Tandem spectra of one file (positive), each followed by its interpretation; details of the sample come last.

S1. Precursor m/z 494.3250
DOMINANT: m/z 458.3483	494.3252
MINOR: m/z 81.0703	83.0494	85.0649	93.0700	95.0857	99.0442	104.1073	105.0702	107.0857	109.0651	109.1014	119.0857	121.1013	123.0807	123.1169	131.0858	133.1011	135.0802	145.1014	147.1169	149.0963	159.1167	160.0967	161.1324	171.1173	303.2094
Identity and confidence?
Neutral losses: HCl to 458.3483. Small ions: 171.1173 C13H15+, 161.1324 C12H17+, 160.0967 C7H14NO3+, 159.1167 C12H15+, 149.0963 C10H13O+, 147.1169 C11H15+, 145.1014 C11H13+, 135.0802 C9H11O+, 133.1011 C10H13+, 131.0858 C10H11+, 123.1169 C9H15+, 123.0807 C8H11O+, 121.1013 C9H13+, 119.0857 C9H11+, 109.1014 C8H13+, 109.0651 C7H9O+, 107.0857 C8H11+, 105.0702 C8H9+, 104.1073 C5H14NO+, 99.0442 C5H7O2+, 95.0857 C7H11+, 93.0700 C7H9+, 85.0649 C5H9O+, 83.0494 C5H7O+, 81.0703 C6H9+. RT 613 s.

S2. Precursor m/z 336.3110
DOMINANT: m/z 89.0598	213.1851
MAJOR: m/z 133.0860	151.0967 [C6H15O4+]	287.1651	291.2538 [C16H35O4+]
MINOR: m/z 81.0701 [C6H9+]	85.1014 [C6H13+]	90.0632	95.0857 [C7H11+]	107.0858 [C8H11+]	109.1010 [C8H13+]	119.0855 [C9H11+]	121.1013 [C9H13+]	133.1009 [C10H13+]	159.1172	173.1324	185.1330	195.1227	196.1262	227.1434	231.1385	245.1535	259.1697	301.2138	319.1905	319.2273	336.3125 [precursor]
What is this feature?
Ion formula C18H42NO4+; adduct and structure open. Class: Organooxygen compounds. RT 614 s.

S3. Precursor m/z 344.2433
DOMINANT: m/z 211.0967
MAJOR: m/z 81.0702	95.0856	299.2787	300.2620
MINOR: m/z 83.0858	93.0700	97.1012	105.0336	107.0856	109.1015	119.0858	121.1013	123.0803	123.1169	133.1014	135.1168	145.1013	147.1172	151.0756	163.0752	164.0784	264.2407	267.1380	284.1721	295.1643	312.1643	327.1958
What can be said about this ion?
Ion formula C18H34NO5+; adduct and structure open. This ion alone may not settle the call. Much of the strong signal is not assigned to this ion. RT 614 s.

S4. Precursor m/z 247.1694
DOMINANT: m/z 124.0871	247.1695 [precursor]
MAJOR: m/z 89.0599	107.0703	145.1014 [C11H13+]	159.1171 [C12H15+]	191.1068 [C12H15O2+]	201.1640 [C15H21+]
MINOR: m/z 85.1014 [C6H13+]	103.0391	105.0701 [C8H9+]	107.0856 [C8H11+]	117.0548	119.0856 [C9H11+]	131.0856 [C10H11+]	133.1014 [C10H13+]	163.1120 [C11H15O+]	173.0961 [C12H13O+]	173.1327 [C13H17+]	205.1222 [C13H17O2+]	219.1745 [C15H23O+]
TRACE: m/z 93.0701	95.0856	121.1014	147.1170	177.0915	187.1117	229.1587
Best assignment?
Ion formula C16H23O2+; adduct and structure open. RT 615 s.

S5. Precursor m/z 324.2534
DOMINANT: m/z 247.1696 [C16H23O2+]
MAJOR: m/z 279.1956 [C17H27O3+]
MINOR: m/z 145.1013 [C11H13+]	159.1171 [C12H15+]	191.1069	201.1639	205.1225
TRACE: m/z 119.0858	131.0857	133.1013	215.1440	219.1742	229.1593	243.1386	275.1647	307.1911	307.2277
Annotation?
Ion C19H34NO3+, likely [M+NH4]+ of C19H30O3; structure open. RT 615 s.

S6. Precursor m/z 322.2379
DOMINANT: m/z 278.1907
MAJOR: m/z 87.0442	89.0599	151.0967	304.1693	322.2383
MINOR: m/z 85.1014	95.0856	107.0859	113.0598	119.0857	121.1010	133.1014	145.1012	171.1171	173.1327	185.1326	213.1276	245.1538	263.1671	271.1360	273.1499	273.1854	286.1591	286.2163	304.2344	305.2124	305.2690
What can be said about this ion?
Ion C19H32NO3+, likely [M+NH4]+ of C19H28O3; structure open. RT 615 s.

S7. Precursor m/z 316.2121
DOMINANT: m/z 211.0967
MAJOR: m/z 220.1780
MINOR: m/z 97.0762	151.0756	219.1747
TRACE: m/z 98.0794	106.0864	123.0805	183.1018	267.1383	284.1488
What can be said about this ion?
Ion formula probably C16H30NO5+. A better scan would help confirm this. Much of the strong signal is not assigned to this ion. RT 616 s.

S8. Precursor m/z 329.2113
DOMINANT: m/z 329.2112 [precursor]
MAJOR: m/z 95.0856 [C7H11+]	107.0856 [C8H11+]	119.0856 [C9H11+]	133.1013 [C10H13+]	159.1170 [C12H15+]	171.1171 [C13H15+]	255.1746 [C18H23O+]	287.1999 [C19H27O2+]	297.1491	297.1847 [C20H25O2+]
MINOR: m/z 81.0701 [C6H9+]	83.0858 [C6H11+]	93.0700 [C7H9+]	109.1013 [C8H13+]	121.1012 [C9H13+]	131.0857 [C10H11+]	135.0805 [C9H11O+]	145.1012 [C11H13+]	147.1170 [C11H15+]	149.0962 [C10H13O+]	161.0963 [C11H13O+]	181.1225 [C11H17O2+]	185.1329 [C14H17+]	213.1273 [C15H17O+]	269.1539 [C18H21O2+]	269.1900 [C19H25O+]	311.2008 [C21H27O2+]
What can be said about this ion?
Ion formula C21H29O3+; adduct and structure open. RT 617 s.

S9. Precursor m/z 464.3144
DOMINANT: m/z 144.1020 [C7H14NO2+]	254.1155 [C11H21KNO3+]	428.3375	464.3145 [precursor]
MAJOR: m/z 81.0701 [C6H9+]	95.0856 [C7H11+]	105.0701 [C8H9+]	107.0855 [C8H11+]	109.1014 [C8H13+]	119.0857 [C9H11+]	121.1010 [C9H13+]	133.1014 [C10H13+]
MINOR: m/z 89.0598	93.0700 [C7H9+]	109.0650 [C7H9O+]	121.0648 [C8H9O+]	123.1170 [C9H15+]	131.0856 [C10H11+]	135.0806 [C9H11O+]	145.1014 [C11H13+]	147.1170 [C11H15+]	149.0962 [C10H13O+]	151.1120 [C10H15O+]	157.1015 [C12H13+]	159.1168 [C12H15+]	163.1118 [C11H15O+]	264.1603	415.2035
Identity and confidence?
Ion formula probably C25H47KNO4+. This ion alone may not settle the call. RT 617 s.

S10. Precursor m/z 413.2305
DOMINANT: m/z 156.9899 [C2H6O6P+]	213.0525 [C6H14O6P+]
MAJOR: m/z 81.0701 [C6H9+]	83.0858 [C6H11+]	93.0700 [C7H9+]	95.0856 [C7H11+]	98.9841 [H4O4P+]	101.0963 [C6H13O+]	107.0857 [C8H11+]	109.1012 [C8H13+]	119.0855 [C9H11+]	133.1014 [C10H13+]	138.9792 [C2H4O5P+]	145.1012 [C11H13+]	313.1420 [C12H26O7P+]	413.2305 [precursor]
MINOR: m/z 105.0697 [C8H9+]	109.0650 [C7H9O+]	121.1012 [C9H13+]	125.0000 [C2H6O4P+]	135.0806 [C9H11O+]	149.0963 [C10H13O+]	157.1015 [C12H13+]	161.0958 [C11H13O+]	183.0057 [C4H8O6P+]	187.1117 [C13H15O+]	229.1217	381.2070
Best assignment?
Ion formula probably C18H38O8P+. RT 618 s.

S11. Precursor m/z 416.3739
DOMINANT: m/z 132.1020 [C6H14NO2+]	311.2947 [C20H39O2+]	416.3736 [precursor]
MINOR: m/z 88.0758 [C4H10NO+]	95.0856 [C7H11+]	97.0650 [C6H9O+]	109.1013 [C8H13+]	113.0962 [C7H13O+]	114.0914 [C6H12NO+]	155.1068 [C9H15O2+]
TRACE: m/z 81.0701	83.0858	84.0809	93.0698	99.0442	105.0700	107.0856	119.0857	121.1014	133.1011	150.1126	169.1225	199.0731	283.2636	367.1895	381.2481	399.2612
Best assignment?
[M+H]+ of C24H49NO4; a weak lead is CCCCCCCCCCCCCCCCCC(=O)OCCN(CCO)CCO or something close to it. Class: Fatty Acyls. RT 618 s.
Possible structures for C24H49NO4 [M+H]+ (probability): CCCCCCCCCCCCCCCCCC(=O)OCCN(CCO)CCO (61%); something else (39%)

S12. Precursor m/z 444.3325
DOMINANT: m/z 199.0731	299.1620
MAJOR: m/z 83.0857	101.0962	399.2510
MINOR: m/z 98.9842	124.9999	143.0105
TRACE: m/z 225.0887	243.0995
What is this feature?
Ion C24H46NO6+, likely [M+NH4]+ of C24H42O6; structure open. Much of the strong signal is not assigned to this ion. RT 619 s.

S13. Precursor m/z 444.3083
DOMINANT: m/z 199.0731 [C6H16O5P+]	299.1620 [C12H28O6P+]
MAJOR: m/z 83.0857 [C6H11+]	101.0962 [C6H13O+]	399.2510 [C18H40O7P+]
MINOR: m/z 98.9842 [H4O4P+]	143.0105 [C2H8O5P+]
TRACE: m/z 124.9999	225.0888	243.0994
What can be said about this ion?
Ion C20H47NO7P+, likely [M+NH4]+ of C20H43O7P; structure open. RT 619 s.
Possible structures for C20H43O7P [M+NH4]+ (probability): CCCCCCOCCOP(=O)(OCCOCCCC)OCCOCCCC (in silico) (10%); something else (90%)

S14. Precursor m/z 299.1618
DOMINANT: m/z 199.0732 [C6H16O5P+]
MAJOR: m/z 83.0858 [C6H11+]	98.9843 [H4O4P+]	101.0962 [C6H13O+]	143.0106 [C2H8O5P+]	215.1797	239.1800	257.1902	299.1632 [precursor]
MINOR: m/z 81.0702 [C6H9+]	95.0857 [C7H11+]	107.0856 [C8H11+]	109.1013 [C8H13+]	119.0856 [C9H11+]	121.1013 [C9H13+]	125.0001 [C2H6O4P+]	133.1013 [C10H13+]	149.0963 [C10H13O+]	173.1333	197.1329	211.1485	239.1439	253.1953	267.1383	281.1903
TRACE: m/z 151.1119	157.1015	159.1171
What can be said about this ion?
Likely Bis(2-butoxyethyl) hydrogen phosphate, CCCCOCCOP(=O)(O)OCCOCCCC or a close isomer (C12H27O6P, [M+H]+). Class: Organic phosphoric acids and derivatives. RT 619 s.
Possible structures for C12H27O6P [M+H]+ (probability): Bis(2-butoxyethyl) hydrogen phosphate, CCCCOCCOP(=O)(O)OCCOCCCC (30%); something else (70%)

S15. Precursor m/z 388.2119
DOMINANT: m/z 163.0755 [C10H11O2+]	229.1590 [C16H21O+]	275.1645 [C17H23O3+]	307.1911 [C18H27O4+]
MAJOR: m/z 81.0702 [C6H9+]	93.0700 [C7H9+]	95.0858 [C7H11+]	105.0336 [C7H5O+]	107.0856 [C8H11+]	119.0855 [C9H11+]	145.1013 [C11H13+]	159.1174 [C12H15+]	171.1164 [C13H15+]	173.1323 [C13H17+]	211.1485 [C16H19+]	215.1430 [C15H19O+]	247.1695 [C16H23O2+]	257.1540 [C17H21O2+]	261.1854 [C17H25O2+]	279.1982 [C20H25N+•]	289.1808 [C18H25O3+]	339.2172	371.2225
MINOR: m/z 121.1014 [C9H13+]	133.1013 [C10H13+]	197.1326 [C15H17+]	311.1696	353.2117
What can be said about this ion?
Ion C22H30NO5+, likely [M+NH4]+ of C22H26O5; structure open. RT 620 s.

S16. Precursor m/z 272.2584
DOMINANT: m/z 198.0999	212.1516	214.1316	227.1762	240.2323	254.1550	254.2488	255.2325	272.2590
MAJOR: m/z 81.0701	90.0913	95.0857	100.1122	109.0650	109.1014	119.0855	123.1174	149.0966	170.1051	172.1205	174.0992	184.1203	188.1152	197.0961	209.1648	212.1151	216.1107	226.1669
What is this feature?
Ion formula C16H34NO2+; adduct and structure open. RT 621 s.

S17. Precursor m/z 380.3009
DOMINANT: m/z 199.1330 [C11H19O3+]	213.1487	215.1644
MAJOR: m/z 109.1014 [C8H13+]
MINOR: m/z 81.0701 [C6H9+]	89.0599 [C4H9O2+]	91.0543 [C7H7+]	93.0700 [C7H9+]	95.0857 [C7H11+]	99.0442 [C5H7O2+]	103.0390 [C4H7O3+]	103.0754 [C5H11O2+]	105.0702 [C8H9+]	107.0858 [C8H11+]	119.0857 [C9H11+]	121.1013 [C9H13+]	133.1012 [C10H13+]	135.1171 [C10H15+]	137.0964 [C9H13O+]	139.1117 [C9H15O+]	141.0910 [C8H13O2+]	159.1171 [C12H15+]	181.1229 [C11H17O2+]	183.1381 [C11H19O2+]	316.2487 [C17H34NO4+]	331.1917	345.2426	363.2532
Best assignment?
Ion C19H42NO6+, likely [M+NH4]+ of C19H38O6; structure open. RT 621 s.

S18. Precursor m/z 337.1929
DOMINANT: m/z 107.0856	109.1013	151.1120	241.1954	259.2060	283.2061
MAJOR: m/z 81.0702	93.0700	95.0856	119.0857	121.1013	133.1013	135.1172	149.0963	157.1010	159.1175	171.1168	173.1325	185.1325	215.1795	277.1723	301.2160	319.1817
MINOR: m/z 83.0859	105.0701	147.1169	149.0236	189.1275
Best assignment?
Neutral losses: H2O to 319.1817, HCl to 301.2160, C2H4O2 to 277.1723. Small ions: 173.1325 C13H17+, 171.1168 C13H15+, 159.1175 C12H15+, 157.1010 C12H13+, 151.1120 C10H15O+, 149.0963 C10H13O+, 147.1169 C11H15+, 135.1172 C10H15+, 133.1013 C10H13+, 121.1013 C9H13+, 119.0857 C9H11+, 109.1013 C8H13+, 107.0856 C8H11+, 105.0701 C8H9+, 95.0856 C7H11+, 93.0700 C7H9+, 83.0859 C6H11+, 81.0702 C6H9+. Tentative formulas, best first: C20H30ClO2+ (score 0.38, explains 96%). RT 623 s.

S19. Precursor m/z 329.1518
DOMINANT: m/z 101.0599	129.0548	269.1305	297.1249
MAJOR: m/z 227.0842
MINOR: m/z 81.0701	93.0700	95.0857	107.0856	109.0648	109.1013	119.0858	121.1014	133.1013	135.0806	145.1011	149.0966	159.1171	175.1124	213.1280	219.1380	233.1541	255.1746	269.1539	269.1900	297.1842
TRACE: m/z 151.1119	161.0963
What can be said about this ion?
Neutral losses: CH4O to 297.1249, C2H4O2 to 269.1305. Small ions: 149.0966 C10H13O+, 133.1013 C10H13+, 129.0548 C6H9O3+, 119.0858 C9H11+, 109.1013 C8H13+, 101.0599 C5H9O2+, 95.0857 C7H11+. Tentative formulas, best first: C16H26O5P+ (score 0.39, explains 84%). RT 626 s.

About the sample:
Source given for the study: Ocean Environmental Samples
MS platform: Q Exactive
Study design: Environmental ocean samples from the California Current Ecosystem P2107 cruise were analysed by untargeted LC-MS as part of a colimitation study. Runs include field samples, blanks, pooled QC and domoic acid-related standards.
Method: Q Exactive
Dataset: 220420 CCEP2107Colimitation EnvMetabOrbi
